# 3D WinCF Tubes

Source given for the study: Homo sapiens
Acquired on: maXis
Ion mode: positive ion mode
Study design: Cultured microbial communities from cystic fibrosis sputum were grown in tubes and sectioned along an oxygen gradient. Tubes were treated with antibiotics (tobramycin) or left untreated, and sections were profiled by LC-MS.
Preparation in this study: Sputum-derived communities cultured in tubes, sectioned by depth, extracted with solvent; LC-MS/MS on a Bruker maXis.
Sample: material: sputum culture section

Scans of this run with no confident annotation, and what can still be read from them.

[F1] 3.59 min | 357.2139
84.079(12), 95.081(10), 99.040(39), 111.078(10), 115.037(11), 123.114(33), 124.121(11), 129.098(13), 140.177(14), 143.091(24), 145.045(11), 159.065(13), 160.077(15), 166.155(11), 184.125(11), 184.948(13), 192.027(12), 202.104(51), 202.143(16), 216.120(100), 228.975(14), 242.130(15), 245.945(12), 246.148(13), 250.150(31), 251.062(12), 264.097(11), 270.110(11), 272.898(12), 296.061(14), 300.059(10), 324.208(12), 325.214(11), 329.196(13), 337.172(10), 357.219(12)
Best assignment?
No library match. Formula: undetermined. Small ions: 143.091 C5H11N4O+, 84.079 C5H10N+.

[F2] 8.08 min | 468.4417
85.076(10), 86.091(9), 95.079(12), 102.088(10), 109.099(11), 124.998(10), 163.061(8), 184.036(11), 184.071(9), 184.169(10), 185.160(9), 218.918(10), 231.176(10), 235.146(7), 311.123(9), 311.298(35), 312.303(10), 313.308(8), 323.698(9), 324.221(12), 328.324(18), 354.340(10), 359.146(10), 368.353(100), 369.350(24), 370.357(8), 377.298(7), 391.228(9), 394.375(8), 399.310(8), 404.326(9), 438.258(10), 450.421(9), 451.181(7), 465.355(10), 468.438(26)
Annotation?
Tentative composition C29H58NO3+.

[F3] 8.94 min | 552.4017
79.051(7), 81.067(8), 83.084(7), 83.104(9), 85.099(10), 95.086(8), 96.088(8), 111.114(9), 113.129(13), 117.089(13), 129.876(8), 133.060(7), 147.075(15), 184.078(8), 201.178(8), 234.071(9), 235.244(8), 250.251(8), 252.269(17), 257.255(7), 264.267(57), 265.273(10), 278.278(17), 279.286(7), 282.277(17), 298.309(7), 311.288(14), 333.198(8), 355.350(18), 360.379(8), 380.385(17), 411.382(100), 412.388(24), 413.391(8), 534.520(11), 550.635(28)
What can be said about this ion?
Tentative composition C28H59NO7P+. Class: Glycerophospholipids. (p = 0.75).
Assigned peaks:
  85.099: C6H13+
  95.086: C7H11+
  234.071: C5H17NO7P+
  250.251: C17H32N+
  252.269: C17H34N+
  264.267: C18H34N+
  282.277: C18H36NO+
  298.309: C19H40NO+
  380.385: C25H50NO+
  411.382: C26H51O3+

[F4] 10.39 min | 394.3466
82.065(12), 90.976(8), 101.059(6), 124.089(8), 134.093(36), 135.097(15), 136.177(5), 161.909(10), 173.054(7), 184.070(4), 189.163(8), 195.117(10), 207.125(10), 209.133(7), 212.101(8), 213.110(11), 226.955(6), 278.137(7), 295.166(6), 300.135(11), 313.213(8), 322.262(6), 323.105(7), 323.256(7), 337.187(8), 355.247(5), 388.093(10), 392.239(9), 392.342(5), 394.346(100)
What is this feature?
Tentative composition C28H44N+. A better scan would help confirm this.

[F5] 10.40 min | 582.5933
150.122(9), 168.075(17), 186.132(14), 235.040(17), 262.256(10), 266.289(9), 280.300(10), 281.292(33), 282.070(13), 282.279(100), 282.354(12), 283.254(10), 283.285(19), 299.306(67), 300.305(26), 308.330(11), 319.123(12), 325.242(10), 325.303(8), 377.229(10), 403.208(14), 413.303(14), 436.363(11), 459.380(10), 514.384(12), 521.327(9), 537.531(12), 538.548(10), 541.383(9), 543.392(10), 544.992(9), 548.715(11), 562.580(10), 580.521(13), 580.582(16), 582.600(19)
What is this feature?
Tentative composition C36H76N3O2+. This ion alone may not settle the call.

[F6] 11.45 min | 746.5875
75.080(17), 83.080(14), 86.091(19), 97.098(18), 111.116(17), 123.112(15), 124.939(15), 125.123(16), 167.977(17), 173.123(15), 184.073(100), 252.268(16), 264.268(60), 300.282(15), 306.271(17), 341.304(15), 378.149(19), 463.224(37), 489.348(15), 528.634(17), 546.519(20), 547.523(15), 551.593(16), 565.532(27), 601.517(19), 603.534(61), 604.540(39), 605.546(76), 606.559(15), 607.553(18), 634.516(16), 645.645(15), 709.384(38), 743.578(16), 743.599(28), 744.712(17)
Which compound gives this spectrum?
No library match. Formula: undetermined. Small ions: 111.116 C8H15+, 75.080 C4H11O+.

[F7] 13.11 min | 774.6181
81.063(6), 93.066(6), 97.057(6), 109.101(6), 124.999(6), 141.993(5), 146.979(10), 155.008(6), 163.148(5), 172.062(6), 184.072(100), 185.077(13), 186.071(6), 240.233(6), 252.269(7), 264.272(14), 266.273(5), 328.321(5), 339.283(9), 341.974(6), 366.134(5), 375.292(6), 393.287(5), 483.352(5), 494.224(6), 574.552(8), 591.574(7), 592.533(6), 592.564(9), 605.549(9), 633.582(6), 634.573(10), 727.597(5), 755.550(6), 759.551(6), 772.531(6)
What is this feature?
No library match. Formula: undetermined. Small ions: 163.148 C12H19+, 109.101 C8H13+.
